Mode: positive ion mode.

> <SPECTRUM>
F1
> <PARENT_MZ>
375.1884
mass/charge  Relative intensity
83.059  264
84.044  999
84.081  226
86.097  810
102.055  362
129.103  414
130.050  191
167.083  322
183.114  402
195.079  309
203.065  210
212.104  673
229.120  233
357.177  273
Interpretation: Precursor loses H2O to 357.177. C15H27N4O7+; most likely C15H26N4O7 as [M+H]+. No structure assigned. A better scan would help confirm this. Confidence 0.87. Retention 62 s.
Structure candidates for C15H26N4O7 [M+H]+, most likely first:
- 0.06 Leu-Asn-Glu, CC(C)CC(N)C(=O)NC(CC(N)=O)C(=O)NC(CCC(=O)O)C(=O)O
- 0.05 Ile-Asn-Glu, CCC(C)C(N)C(=O)NC(CC(N)=O)C(=O)NC(CCC(=O)O)C(=O)O
- 0.89 other

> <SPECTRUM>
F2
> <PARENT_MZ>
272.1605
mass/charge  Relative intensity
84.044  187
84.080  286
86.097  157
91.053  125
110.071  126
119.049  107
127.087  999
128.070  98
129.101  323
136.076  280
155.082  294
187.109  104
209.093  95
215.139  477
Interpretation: Tentatively Gly-Pro-Val, CC(C)C(NC(=O)C1CCCN1C(=O)CN)C(=O)O or a related isomer (C12H21N3O4, [M+H]+). Confidence 0.63. Retention 65 s.
Structure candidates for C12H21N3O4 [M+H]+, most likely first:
- 0.63 Gly-Pro-Val, CC(C)C(NC(=O)C1CCCN1C(=O)CN)C(=O)O
- 0.37 other

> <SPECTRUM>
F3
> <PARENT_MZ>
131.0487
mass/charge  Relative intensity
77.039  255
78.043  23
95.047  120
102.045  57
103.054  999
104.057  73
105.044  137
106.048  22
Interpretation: Precursor loses CO to 103.054. Ion formula C9H7O+; adduct and structure open. A better scan would help confirm this. Confidence 0.98. Retention 69 s.

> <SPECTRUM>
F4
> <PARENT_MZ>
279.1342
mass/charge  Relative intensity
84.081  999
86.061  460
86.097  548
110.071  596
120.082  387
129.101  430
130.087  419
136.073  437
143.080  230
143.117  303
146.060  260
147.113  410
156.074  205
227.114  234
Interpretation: Best ion formula, uncertain: C14H19N2O4+. A better scan would help confirm this. Retention 71 s.

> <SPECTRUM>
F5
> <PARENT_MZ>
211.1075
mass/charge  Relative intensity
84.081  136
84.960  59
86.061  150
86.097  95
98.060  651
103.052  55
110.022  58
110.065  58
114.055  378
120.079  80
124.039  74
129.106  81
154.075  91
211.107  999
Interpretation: C10H15N2O3+; most likely C10H14N2O3 as [M+H]+. No structure assigned. A better scan would help confirm this. Confidence 0.71. Retention 74 s.
Structure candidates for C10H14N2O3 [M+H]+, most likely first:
- 0.18 Cyclic-Pro-hyp, O=C1C2CC(O)CN2C(=O)C2CCCN12
- 0.82 other

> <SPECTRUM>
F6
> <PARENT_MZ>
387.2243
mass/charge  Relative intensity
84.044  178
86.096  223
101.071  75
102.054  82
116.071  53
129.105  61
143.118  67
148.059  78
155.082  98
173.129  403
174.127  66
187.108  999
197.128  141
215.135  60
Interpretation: Main product ions: 187.108 C8H15N2O3+, 173.129 C8H17N2O2+, 86.096 C5H12N+, 84.044 C4H6NO+. Best ion formula, uncertain: C17H31N4O6+. Confidence 0.67. Retention 81 s.

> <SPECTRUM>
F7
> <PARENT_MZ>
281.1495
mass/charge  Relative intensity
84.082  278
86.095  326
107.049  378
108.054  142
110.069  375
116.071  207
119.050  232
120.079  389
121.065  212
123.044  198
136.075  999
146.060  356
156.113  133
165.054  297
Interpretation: Fragment formulas: 165.054 C9H9O3+, 146.060 C9H8NO+, 136.075 C8H10NO+, 107.049 C7H7O+. C14H21N2O4+; most likely C14H20N2O4 as [M+H]+. No structure assigned. Confidence 0.83. Retention 84 s.

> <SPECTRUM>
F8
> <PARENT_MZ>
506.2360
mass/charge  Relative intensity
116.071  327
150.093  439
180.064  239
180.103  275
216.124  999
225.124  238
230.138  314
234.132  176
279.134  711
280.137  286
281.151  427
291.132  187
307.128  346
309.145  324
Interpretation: Fragments: 309.145 C15H21N2O5+, 281.151 C19H21O2+, 279.134 C14H19N2O4+, 230.138 C11H20NO4+, 216.124 C10H18NO4+, 116.071 C5H10NO2+. C21H36N3O11+; most likely C21H35N3O11 as [M+H]+. No structure assigned. Confidence 0.73. Retention 85 s.
Structure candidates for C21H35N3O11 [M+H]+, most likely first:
- 0.13 CC(C)C(NCC(=O)C(O)C(O)C(O)CO)C(=O)NC(CCC(=O)O)C(=O)N1CCCC1C(=O)O (in silico)
- 0.87 other

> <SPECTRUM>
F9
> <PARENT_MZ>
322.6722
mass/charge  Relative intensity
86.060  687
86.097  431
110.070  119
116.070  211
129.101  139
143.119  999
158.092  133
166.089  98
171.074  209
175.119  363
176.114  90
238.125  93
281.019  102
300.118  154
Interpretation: Fragments with one fitting formula: 116.070 C5H10NO2+, 86.097 C5H12N+, 86.060 C4H8NO+. Possible markers: 86.097 (leucine or isoleucine immonium). Formula: undetermined. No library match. Retention 90 s.

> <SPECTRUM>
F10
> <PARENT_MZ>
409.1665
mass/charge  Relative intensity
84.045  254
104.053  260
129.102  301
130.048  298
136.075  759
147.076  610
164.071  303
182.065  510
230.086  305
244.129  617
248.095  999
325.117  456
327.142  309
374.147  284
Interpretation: Fragments with one fitting formula: 147.076 C5H11N2O3+, 129.102 C6H13N2O+, 84.045 C4H6NO+. Possible markers: 84.045 (glutamate or glutamine fragment). Formula: undetermined. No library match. Retention 91 s.

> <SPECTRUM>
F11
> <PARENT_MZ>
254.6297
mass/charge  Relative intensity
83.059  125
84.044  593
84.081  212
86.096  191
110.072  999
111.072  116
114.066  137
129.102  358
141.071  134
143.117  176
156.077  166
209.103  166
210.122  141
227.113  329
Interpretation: Formula: undetermined. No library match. Retention 93 s.

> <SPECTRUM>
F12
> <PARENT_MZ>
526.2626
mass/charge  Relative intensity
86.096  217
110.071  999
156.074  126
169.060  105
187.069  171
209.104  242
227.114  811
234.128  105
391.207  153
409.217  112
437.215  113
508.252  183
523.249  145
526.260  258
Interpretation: Precursor loses H2O to 508.252. Tentatively CC(C)CC(NC(=O)CNC(=O)C(N)CCC(=O)O)C(=O)NC(Cc1cnc[nH]1)C(=O)NC(C)C(=O)O or a related isomer (C22H35N7O8, [M+H]+). Confidence 0.50. Retention 94 s.
Structure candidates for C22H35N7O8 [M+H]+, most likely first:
- 0.12 CC(C)CC(NC(=O)CNC(=O)C(N)CCC(=O)O)C(=O)NC(Cc1cnc[nH]1)C(=O)NC(C)C(=O)O
- 0.88 other

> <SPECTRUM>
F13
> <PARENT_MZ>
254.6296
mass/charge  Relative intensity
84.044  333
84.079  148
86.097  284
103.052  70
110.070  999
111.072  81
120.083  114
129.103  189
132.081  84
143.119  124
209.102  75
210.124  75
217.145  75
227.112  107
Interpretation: Formula: undetermined. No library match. Retention 94 s.

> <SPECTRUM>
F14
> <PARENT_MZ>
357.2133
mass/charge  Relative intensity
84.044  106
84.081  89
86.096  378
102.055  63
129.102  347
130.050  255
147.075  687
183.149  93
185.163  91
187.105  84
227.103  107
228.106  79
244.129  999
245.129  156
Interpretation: Assigned ions: 244.129 C10H18N3O4+, 147.075 C5H11N2O3+, 129.102 C6H13N2O+, 86.096 C5H12N+. Tentatively Ile-Pro-Gln, CCC(C)C(N)C(=O)N1CCCC1C(=O)NC(CCC(N)=O)C(=O)O or a related isomer (C16H28N4O5, [M+H]+). Confidence 0.52. Retention 94 s.
Structure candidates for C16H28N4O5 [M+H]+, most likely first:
- 0.38 Ile-Pro-Gln, CCC(C)C(N)C(=O)N1CCCC1C(=O)NC(CCC(N)=O)C(=O)O
- 0.20 Leu-Pro-Gln, CC(C)CC(N)C(=O)N1CCCC1C(=O)NC(CCC(N)=O)C(=O)O
- 0.42 other

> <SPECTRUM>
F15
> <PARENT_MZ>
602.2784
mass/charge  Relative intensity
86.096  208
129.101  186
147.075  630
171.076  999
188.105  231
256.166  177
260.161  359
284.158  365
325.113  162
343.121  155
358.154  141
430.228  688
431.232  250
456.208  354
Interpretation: C24H40N7O11+; most likely C24H39N7O11 as [M+H]+. No structure assigned. A better scan would help confirm this. Confidence 0.89. Retention 95 s.

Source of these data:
Source given for the study: multiple bacteria species
Instrument: maXis
Preparation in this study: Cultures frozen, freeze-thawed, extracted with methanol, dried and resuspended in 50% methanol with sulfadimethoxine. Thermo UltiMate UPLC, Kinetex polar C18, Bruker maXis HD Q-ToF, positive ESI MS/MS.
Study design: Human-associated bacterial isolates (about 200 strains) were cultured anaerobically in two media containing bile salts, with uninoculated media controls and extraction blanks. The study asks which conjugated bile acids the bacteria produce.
This injection: strain: Bacteroides sp. 4_1_36; material: bacterial culture; method: polar C18 reverse phase, positive ESI, maXis Q-ToF; extract: methanol; medium: reinforced clostridial medium with bile salts; time: 72 h anaerobic incubation
Dataset: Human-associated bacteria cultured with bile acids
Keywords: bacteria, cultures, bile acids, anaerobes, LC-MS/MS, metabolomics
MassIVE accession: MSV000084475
